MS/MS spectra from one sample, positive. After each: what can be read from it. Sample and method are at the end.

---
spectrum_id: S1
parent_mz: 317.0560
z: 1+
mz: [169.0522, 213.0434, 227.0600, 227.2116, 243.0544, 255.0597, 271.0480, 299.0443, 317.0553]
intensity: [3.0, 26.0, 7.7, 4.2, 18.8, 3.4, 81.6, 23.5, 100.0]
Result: Ranked ion formulas (unconfirmed): C10H13N4O6S+ 0.35. Precursor loses H2O to 299.0443, C2H2O3 to 243.0544. tR 36.9 min.

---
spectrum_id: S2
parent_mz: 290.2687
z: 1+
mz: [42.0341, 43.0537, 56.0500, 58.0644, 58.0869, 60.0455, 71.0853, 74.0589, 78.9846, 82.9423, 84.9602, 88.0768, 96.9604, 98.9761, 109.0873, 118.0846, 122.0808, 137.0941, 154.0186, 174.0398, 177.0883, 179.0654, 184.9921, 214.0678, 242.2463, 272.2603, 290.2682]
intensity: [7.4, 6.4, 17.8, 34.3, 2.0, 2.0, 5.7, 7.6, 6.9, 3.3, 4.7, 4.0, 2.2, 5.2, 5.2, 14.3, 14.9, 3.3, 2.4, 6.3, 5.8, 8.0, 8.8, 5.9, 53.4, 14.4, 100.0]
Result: C16H36NO3+; most likely C16H35NO3 as [M+H]+. No structure assigned. Confidence 0.76. tR 37.1 min.
Peak assignments: 42.0341 = C2H4N+ | 43.0537 = C3H7+ | 56.0500 = C3H6N+ | 58.0644 = C3H8N+ | 71.0853 = C5H11+ | 74.0589 = C3H8NO+ | 122.0808 = C4H12NO3+ | 242.2463 = C15H32NO+ loss of CH4O2 | 290.2682 = C16H36NO3+ (precursor)

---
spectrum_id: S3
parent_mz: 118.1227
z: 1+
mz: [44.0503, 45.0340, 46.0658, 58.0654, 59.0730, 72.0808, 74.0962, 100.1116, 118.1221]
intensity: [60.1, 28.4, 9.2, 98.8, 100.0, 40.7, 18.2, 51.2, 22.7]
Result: [M+H]+ of C6H15NO, probably N,N-Diethylethanolamine, CCN(CC)CCO. Confidence 0.80. tR 37.1 min.
Peak assignments: 44.0503 = C2H6N+ loss of C4H10O | 45.0340 = C2H5O+ loss of C4H11N | 46.0658 = C2H8N+ loss of C4H8O | 58.0654 = C3H8N+ loss of C3H8O | 72.0808 = C4H10N+ loss of C2H6O | 74.0962 = C4H12N+ loss of C2H4O | 100.1116 = C6H14N+ loss of H2O | 118.1221 = C6H16NO+ (precursor)
Chance of each structure for C6H15NO [M+H]+: N,N-Diethylethanolamine, CCN(CC)CCO (0.80) | other (0.20)

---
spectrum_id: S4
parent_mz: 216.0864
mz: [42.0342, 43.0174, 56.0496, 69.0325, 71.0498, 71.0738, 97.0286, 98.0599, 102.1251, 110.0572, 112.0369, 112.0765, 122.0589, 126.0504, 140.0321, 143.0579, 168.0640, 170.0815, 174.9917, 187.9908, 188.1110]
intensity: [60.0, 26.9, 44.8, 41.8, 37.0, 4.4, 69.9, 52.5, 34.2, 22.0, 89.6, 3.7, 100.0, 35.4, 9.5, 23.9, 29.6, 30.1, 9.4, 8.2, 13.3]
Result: Best ion formula, uncertain: C9H14NO5+. Confidence 0.68. tR 37.1 min.
Peak assignments: 42.0342 = C2H4N+ | 43.0174 = C2H3O+ | 56.0496 = C3H6N+ | 69.0325 = C4H5O+ | 71.0498 = C4H7O+ | 97.0286 = C5H5O2+ | 98.0599 = C5H8NO+ | 122.0589 = C7H8NO+ loss of C2H6O4 | 170.0815 = C8H12NO3+ loss of CH2O2
Chance of each structure: CC1OC(C(O)C(O)CO)C(C=O)NC1=O as [M+H-H2O]+ (0.04) | [acetyloxy(furan-2-yl)methyl] acetate, CC(=O)OC(OC(C)=O)c1ccco1 as [M+NH4]+ (0.03) | CCOC(=O)N1CCC(=O)C(C(=O)O)C1 as [M+H]+ (in silico) (0.03) | other (0.90)

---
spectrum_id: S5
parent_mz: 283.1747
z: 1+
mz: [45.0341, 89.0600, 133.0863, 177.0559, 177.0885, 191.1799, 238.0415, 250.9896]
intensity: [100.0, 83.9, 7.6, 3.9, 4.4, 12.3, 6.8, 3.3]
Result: Tentatively Hexaethylene glycol, OCCOCCOCCOCCOCCOCCO (C12H26O7, [M+H]+). Confidence 0.69. tR 37.1 min.
Peak assignments: 45.0341 = C2H5O+ | 89.0600 = C4H9O2+ | 133.0863 = C6H13O3+
Chance of each structure for C12H26O7 [M+H]+: Hexaethylene glycol, OCCOCCOCCOCCOCCOCCO (0.69) | other (0.31)

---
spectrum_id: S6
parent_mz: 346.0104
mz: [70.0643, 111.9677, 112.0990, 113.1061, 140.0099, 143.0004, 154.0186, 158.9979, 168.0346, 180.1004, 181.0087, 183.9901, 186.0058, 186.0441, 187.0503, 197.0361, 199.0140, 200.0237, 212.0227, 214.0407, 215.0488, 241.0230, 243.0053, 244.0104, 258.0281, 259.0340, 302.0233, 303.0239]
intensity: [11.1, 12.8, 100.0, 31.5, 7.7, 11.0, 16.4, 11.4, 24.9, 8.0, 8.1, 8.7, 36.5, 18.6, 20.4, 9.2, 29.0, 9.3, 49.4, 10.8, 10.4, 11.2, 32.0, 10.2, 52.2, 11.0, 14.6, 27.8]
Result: Fragments with one fitting formula: 70.0643 C4H8N+. tR 37.2 min.

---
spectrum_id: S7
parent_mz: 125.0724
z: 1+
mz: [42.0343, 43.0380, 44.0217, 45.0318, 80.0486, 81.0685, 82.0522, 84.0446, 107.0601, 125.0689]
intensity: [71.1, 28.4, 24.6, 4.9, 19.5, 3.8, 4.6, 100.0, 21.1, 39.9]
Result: Fragments with one fitting formula: 107.0601 C6H7N2+, 84.0446 C4H6NO+, 42.0343 C2H4N+. Commonly read as 84.0446 (glutamate or glutamine fragment), though other structures fit. tR 37.3 min.

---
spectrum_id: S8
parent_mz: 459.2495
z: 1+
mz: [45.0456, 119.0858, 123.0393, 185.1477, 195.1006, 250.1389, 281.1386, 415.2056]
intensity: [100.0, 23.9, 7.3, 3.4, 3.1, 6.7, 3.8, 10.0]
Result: Ranked ion formulas (unconfirmed): C25H35N2O6+ 0.35. Fragments with one fitting formula: 119.0858 C9H11+. tR 37.3 min.

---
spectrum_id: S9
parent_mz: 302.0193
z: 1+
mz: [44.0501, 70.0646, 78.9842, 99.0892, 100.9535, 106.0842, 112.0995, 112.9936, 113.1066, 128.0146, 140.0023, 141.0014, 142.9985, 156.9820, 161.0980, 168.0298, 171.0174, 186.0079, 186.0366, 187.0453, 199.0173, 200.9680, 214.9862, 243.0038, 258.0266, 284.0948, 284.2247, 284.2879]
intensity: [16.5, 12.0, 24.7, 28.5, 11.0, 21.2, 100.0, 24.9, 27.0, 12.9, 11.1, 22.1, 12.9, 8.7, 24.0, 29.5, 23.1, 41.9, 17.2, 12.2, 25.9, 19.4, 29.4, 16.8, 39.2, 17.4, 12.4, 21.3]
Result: Fragments with one fitting formula: 70.0646 C4H8N+, 44.0501 C2H6N+. tR 37.4 min.

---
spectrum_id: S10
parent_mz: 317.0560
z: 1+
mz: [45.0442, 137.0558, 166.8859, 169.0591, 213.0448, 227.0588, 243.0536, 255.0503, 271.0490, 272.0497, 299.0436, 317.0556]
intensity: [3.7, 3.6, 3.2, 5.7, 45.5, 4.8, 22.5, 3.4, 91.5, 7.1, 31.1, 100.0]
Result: Ranked ion formulas (unconfirmed): C10H13N4O6S+ 0.27. Precursor loses H2O to 299.0436, CH2O2 to 271.0490, C2H2O3 to 243.0536. tR 37.5 min.

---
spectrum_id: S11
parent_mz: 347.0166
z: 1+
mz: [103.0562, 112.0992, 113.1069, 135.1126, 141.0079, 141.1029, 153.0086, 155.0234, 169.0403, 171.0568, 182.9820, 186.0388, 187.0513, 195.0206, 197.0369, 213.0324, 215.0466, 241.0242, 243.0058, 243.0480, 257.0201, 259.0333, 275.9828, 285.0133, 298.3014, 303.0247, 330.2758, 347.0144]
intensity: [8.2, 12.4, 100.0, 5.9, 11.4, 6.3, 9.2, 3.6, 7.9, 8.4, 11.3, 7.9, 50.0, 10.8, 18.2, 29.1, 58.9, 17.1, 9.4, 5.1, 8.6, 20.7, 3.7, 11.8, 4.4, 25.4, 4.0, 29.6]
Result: Precursor loses CO2 to 303.0247. Fragments with one fitting formula: 141.1029 C7H13N2O+, 135.1126 C5H15N2O2+, 113.1069 C6H13N2+. tR 37.5 min.

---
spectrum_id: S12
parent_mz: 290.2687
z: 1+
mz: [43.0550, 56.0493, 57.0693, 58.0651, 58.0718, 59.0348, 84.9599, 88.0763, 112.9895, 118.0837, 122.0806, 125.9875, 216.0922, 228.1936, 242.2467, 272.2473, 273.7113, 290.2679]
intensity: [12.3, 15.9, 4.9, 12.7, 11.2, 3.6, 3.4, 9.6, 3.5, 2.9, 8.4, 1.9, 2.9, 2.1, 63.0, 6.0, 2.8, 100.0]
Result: Tentatively N,N-bis(2-hydroxyethyl)dodecan-1-amine oxide, CCCCCCCCCCCC[N+]([O-])(CCO)CCO or a related isomer (C16H35NO3, [M+H]+). Confidence 0.64. tR 37.6 min.
Peak assignments: 43.0550 = C3H7+ | 56.0493 = C3H6N+ | 57.0693 = C4H9+ | 58.0651 = C3H8N+ | 88.0763 = C4H10NO+ | 122.0806 = C4H12NO3+ | 242.2467 = C15H32NO+ loss of CH4O2 | 290.2679 = C16H36NO3+ (precursor)
Chance of each structure for C16H35NO3 [M+H]+: N,N-bis(2-hydroxyethyl)dodecan-1-amine oxide, CCCCCCCCCCCC[N+]([O-])(CCO)CCO (0.64) | other (0.36)

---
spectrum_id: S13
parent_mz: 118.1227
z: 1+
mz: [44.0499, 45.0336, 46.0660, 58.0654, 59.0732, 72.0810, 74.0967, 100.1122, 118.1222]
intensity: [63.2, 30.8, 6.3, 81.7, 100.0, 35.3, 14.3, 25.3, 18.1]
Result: [M+H]+ of C6H15NO, probably N,N-Diethylethanolamine, CCN(CC)CCO. Confidence 0.80. tR 37.6 min.
Peak assignments: 44.0499 = C2H6N+ loss of C4H10O | 45.0336 = C2H5O+ loss of C4H11N | 46.0660 = C2H8N+ loss of C4H8O | 58.0654 = C3H8N+ loss of C3H8O | 72.0810 = C4H10N+ loss of C2H6O | 74.0967 = C4H12N+ loss of C2H4O | 100.1122 = C6H14N+ loss of H2O | 118.1222 = C6H16NO+ (precursor)
Chance of each structure for C6H15NO [M+H]+: N,N-Diethylethanolamine, CCN(CC)CCO (0.80) | other (0.20)

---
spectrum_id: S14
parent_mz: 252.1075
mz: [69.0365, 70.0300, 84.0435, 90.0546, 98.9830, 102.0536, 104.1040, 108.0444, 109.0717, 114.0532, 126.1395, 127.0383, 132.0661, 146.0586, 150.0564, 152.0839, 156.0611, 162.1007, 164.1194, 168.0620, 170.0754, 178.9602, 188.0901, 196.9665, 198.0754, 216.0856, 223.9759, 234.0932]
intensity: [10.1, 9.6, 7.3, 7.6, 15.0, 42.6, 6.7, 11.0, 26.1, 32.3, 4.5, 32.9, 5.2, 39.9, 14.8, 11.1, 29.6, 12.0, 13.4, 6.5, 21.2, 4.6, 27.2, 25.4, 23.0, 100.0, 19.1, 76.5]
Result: Ion formula C9H18NO7+; adduct and structure open. This scan alone may not settle the call. tR 37.7 min.

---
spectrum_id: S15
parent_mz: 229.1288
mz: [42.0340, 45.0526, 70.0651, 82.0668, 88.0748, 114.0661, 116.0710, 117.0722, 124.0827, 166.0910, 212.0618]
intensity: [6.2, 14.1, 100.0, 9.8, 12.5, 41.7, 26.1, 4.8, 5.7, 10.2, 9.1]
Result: [M+H]+ of C9H16N4O3, probably CC1NC(=NCCCC(N)C(=O)O)N=C1O. Confidence 0.84. tR 37.8 min.
Peak assignments: 42.0340 = C2H4N+ | 70.0651 = C4H8N+ | 88.0748 = C4H10NO+ | 114.0661 = C4H8N3O+ (*N=C1N=C(O)C(C)N1) | 116.0710 = C5H10NO2+ (*CCCC(N)C(=O)O)
Chance of each structure for C9H16N4O3 [M+H]+: CC1NC(=NCCCC(N)C(=O)O)N=C1O (0.84) | other (0.16)

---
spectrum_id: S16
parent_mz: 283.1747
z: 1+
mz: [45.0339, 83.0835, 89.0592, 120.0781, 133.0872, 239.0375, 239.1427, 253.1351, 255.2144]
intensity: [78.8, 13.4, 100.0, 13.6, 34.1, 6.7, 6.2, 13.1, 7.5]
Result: Fragments with one fitting formula: 89.0592 C4H9O2+, 45.0339 C2H5O+. Commonly read as 89.0592 (polyethylene glycol unit), though other structures fit. tR 37.8 min.

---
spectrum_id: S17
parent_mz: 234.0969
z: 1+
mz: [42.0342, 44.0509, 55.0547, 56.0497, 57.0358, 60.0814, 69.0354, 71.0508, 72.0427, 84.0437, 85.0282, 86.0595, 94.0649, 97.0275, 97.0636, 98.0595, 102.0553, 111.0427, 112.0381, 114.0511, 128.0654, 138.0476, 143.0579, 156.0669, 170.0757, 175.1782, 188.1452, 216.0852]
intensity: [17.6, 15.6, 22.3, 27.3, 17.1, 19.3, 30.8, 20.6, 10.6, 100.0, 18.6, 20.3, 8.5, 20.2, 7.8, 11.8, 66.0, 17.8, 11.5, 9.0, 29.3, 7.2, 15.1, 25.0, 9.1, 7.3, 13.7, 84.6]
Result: Best ion formula, uncertain: C9H16NO6+. Confidence 0.65. tR 37.9 min.
Peak assignments: 42.0342 = C2H4N+ | 55.0547 = C4H7+ | 56.0497 = C3H6N+ | 60.0814 = C3H10N+ | 84.0437 = C4H6NO+ | 85.0282 = C4H5O2+ | 86.0595 = C4H8NO+ | 94.0649 = C6H8N+ | 97.0275 = C5H5O2+ | 97.0636 = C6H9O+ | 98.0595 = C5H8NO+ | 102.0553 = C4H8NO2+ | 216.0852 = C9H14NO5+ loss of H2O

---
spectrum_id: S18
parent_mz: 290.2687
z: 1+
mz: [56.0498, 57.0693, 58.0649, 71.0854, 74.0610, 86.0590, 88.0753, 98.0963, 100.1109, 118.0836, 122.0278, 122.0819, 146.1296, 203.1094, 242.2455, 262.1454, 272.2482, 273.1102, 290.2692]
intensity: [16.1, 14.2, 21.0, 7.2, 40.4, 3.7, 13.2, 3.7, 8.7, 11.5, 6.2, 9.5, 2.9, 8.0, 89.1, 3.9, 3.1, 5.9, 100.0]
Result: Ion formula C16H36NO3+; adduct and structure open. Class: Organonitrogen compounds. Confidence 0.99. tR 38.2 min.
Peak assignments: 56.0498 = C3H6N+ | 57.0693 = C4H9+ | 58.0649 = C3H8N+ | 71.0854 = C5H11+ | 74.0610 = C3H8NO+ | 86.0590 = C4H8NO+ | 88.0753 = C4H10NO+ | 98.0963 = C6H12N+ | 100.1109 = C6H14N+ | 122.0819 = C4H12NO3+ | 290.2692 = C16H36NO3+ (precursor)

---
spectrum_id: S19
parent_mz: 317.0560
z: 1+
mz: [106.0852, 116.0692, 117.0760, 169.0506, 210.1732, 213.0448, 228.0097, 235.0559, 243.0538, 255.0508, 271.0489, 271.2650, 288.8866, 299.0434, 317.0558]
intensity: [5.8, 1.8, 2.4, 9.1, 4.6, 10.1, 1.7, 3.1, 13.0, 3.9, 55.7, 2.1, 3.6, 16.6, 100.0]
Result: Ranked ion formulas (unconfirmed): C10H13N4O6S+ 0.27. Precursor loses H2O to 299.0434, CH2O2 to 271.0489, C2H2O3 to 243.0538. Fragments with one fitting formula: 106.0852 C4H12NO2+. tR 38.2 min.

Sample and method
Species: Homo sapiens
Mass spectrometer: 6545 Q-TOF LC/MS
Study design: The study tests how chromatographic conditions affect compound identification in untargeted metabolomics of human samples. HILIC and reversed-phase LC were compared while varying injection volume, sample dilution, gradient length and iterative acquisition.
Dose: 8 uL injection
Dataset: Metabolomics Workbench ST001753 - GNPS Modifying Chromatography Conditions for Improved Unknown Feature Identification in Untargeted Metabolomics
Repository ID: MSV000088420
